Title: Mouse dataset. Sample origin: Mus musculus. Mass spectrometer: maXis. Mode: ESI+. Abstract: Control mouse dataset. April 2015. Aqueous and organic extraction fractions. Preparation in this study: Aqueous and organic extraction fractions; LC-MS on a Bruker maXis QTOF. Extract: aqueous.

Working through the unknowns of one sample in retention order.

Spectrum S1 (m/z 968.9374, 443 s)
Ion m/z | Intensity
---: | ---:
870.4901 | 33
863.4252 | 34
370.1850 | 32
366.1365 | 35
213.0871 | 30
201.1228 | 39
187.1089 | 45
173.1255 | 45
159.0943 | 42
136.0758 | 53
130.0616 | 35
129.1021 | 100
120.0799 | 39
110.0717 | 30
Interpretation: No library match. Formula: undetermined. Low-mass fragments fit 136.0758 C8H10NO+. Often a marker: 136.0758 (tyrosine immonium); isomers are possible.

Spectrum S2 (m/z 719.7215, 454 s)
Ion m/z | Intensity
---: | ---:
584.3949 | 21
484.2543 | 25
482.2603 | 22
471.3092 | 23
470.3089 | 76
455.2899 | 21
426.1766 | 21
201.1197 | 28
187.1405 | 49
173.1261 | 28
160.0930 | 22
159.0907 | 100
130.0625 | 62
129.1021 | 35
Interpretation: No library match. Formula: undetermined. Low-mass fragments fit 159.0907 C10H11N2+. Often a marker: 159.0907 (tryptophan immonium); isomers are possible.

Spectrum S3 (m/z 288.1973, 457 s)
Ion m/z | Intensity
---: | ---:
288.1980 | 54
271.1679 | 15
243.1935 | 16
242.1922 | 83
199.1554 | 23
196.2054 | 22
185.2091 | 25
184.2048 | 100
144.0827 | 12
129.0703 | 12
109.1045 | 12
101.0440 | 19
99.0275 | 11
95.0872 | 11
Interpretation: Ion formula probably C15H30NO2S+. This scan alone may not settle the call. Estimated probability 0.86.
Assigned peaks: 129.0703 C10H9+ | 144.0827 C7H14NS+ | 184.2048 C12H26N+ | 196.2054 C13H26N+ (C2H4O2S lost) | 242.1922 C14H28NS+ (CH2O2 lost) | 288.1980 C15H30NO2S+ precursor
Ranked candidates for C15H29NO2S [M+H]+: 2-undecyl-1,3-thiazolidine-4-carboxylic Acid, CCCCCCCCCCCC1NC(C(=O)O)CS1 35% | other 65%

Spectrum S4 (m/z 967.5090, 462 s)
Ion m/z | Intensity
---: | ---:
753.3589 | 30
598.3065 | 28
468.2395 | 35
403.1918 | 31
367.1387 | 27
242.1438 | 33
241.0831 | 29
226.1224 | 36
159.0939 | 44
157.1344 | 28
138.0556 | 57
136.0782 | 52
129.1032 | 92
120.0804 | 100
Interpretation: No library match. Formula: undetermined.

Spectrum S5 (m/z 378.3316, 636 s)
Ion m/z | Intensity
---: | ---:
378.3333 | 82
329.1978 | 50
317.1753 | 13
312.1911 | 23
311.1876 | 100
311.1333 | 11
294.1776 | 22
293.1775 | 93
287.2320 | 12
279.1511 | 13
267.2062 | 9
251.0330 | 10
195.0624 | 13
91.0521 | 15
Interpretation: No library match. Formula: undetermined.

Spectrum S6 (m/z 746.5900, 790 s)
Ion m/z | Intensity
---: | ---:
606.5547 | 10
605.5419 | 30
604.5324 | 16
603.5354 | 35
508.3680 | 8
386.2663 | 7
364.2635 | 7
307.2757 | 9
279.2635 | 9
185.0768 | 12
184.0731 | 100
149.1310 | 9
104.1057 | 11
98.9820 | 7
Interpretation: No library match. Formula: undetermined. Low-mass fragments fit 104.1057 C5H14NO+.

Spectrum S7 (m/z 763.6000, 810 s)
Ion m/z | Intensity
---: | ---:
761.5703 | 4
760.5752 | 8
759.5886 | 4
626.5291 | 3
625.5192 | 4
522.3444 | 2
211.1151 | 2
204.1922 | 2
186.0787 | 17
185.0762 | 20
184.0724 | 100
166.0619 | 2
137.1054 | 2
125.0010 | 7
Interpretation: Tentatively the lipid PC 34:0 (C42H84NO8P, [M+H]+). What was isolated is the M+1 isotope of that ion. Estimated probability 0.56.
